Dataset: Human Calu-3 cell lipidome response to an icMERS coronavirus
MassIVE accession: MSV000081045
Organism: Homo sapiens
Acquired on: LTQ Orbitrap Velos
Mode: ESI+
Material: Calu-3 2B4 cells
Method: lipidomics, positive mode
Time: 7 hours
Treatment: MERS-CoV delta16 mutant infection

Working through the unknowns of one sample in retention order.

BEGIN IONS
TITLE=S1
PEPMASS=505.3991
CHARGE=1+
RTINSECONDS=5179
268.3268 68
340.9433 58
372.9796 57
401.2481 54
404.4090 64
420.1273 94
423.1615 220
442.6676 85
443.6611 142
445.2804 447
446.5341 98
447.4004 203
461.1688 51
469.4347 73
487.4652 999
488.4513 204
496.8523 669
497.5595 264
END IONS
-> Best ion formula, uncertain: C30H53N2O4+. A better scan would help confirm this. Much of the strong signal is not assigned to this ion.

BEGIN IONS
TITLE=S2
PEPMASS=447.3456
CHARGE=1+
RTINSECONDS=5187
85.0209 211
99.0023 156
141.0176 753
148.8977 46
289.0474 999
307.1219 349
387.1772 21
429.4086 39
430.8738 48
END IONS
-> Best ion formula, uncertain: C28H47O4+. A better scan would help confirm this. Much of the strong signal is not assigned to this ion.

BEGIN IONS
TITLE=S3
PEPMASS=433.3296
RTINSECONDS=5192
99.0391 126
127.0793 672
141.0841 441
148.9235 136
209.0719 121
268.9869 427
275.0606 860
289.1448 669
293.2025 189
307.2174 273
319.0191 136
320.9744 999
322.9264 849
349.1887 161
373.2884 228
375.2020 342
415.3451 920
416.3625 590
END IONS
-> Best ion formula, uncertain: C27H45O4+. A better scan would help confirm this. Much of the strong signal is not assigned to this ion.
